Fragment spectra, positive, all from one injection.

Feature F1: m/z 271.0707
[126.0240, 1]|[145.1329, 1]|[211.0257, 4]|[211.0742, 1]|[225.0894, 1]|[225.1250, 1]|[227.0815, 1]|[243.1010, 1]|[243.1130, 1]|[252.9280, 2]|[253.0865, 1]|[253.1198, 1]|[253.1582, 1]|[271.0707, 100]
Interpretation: Mass differences fit CO2 to 227.0815. No confident formula. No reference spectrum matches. tR 2.3 min.

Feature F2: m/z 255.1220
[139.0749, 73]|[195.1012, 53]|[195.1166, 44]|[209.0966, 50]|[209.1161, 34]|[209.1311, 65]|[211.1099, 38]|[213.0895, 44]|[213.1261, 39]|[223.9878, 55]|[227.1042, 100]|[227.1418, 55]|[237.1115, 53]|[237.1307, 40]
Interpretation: Ion formula probably C13H19O5+. This ion alone may not settle the call. tR 4.2 min.

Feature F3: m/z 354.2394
[256.2618, 100] = C16H34NO+|[354.2389, 14] = C16H37NO5P+ precursor
Interpretation: Ion formula probably C16H37NO5P+. tR 7.2 min.

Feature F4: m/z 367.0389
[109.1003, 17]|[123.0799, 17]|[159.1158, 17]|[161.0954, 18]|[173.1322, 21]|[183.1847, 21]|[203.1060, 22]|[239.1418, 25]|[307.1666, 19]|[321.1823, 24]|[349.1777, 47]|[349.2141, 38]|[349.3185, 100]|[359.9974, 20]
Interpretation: Low-mass fragments fit 159.1158 C12H15+, 123.0799 C8H11O+, 109.1003 C8H13+. No confident formula. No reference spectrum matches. tR 8.4 min.

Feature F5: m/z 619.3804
[57.0694, 7] = C4H9+|[71.0849, 13] = C5H11+|[73.0641, 4]|[85.1005, 13] = C6H13+|[89.0590, 38] = C4H9O2+|[117.0902, 5] = C6H13O2+|[124.9990, 100] = C2H6O4P+|[133.0850, 21] = C6H13O3+|[169.0250, 67] = C4H10O5P+|[177.1112, 8] = C8H17O4+|[213.0509, 16] = C6H14O6P+|[257.0770, 13] = C8H18O7P+|[275.0876, 4]|[301.1029, 7] = C10H22O8P+
Interpretation: [M+H]+ of C28H59O12P; a weak lead is CCCCCCCCCCCCOCCOCCOCCOCCOCCOCCOCCOCCOP(=O)(O)O or something close to it. Likely class: Organic phosphoric acids and derivatives. tR 9.8 min.
Candidates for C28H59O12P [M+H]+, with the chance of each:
- CCCCCCCCCCCCOCCOCCOCCOCCOCCOCCOCCOCCOP(=O)(O)O 0.52
- other 0.48

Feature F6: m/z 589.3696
[57.0693, 9] = C4H9+|[71.0849, 18] = C5H11+|[85.1004, 14] = C6H13+|[89.0589, 42] = C4H9O2+|[124.9989, 100] = C2H6O4P+|[133.0850, 48] = C6H13O3+|[169.0249, 78] = C4H10O5P+|[177.1110, 12] = C8H17O4+|[213.0508, 21] = C6H14O6P+|[231.0617, 7] = C6H16O7P+|[257.0768, 21] = C8H18O7P+|[275.0874, 8] = C8H20O8P+|[301.1032, 10] = C10H22O8P+|[407.1652, 16] = C14H32O11P+
Interpretation: Ion C27H58O11P+, likely [M+H]+ of C27H57O11P; structure open. tR 10.5 min.
Candidates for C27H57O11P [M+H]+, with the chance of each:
- CCCCCCCCCCCCCOCCOCCOCCOCCOCCOCCOCCOP(=O)(O)O (in silico) 0.06
- CC(C)CCCCCCCCCCOCCOCCOCCOCCOCCOCCOCCOP(=O)(O)O (in silico) 0.04
- other 0.90

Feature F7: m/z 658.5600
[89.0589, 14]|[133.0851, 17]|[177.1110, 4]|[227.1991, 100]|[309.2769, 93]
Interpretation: Low-mass fragments fit 133.0851 C6H13O3+, 89.0589 C4H9O2+. Commonly read as 133.0851 (polyethylene glycol unit), though other structures fit. No confident formula. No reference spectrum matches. tR 11.1 min.

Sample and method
Source given for the study: environmental samples
Mass spectrometer: LTQ Orbitrap Elite
Study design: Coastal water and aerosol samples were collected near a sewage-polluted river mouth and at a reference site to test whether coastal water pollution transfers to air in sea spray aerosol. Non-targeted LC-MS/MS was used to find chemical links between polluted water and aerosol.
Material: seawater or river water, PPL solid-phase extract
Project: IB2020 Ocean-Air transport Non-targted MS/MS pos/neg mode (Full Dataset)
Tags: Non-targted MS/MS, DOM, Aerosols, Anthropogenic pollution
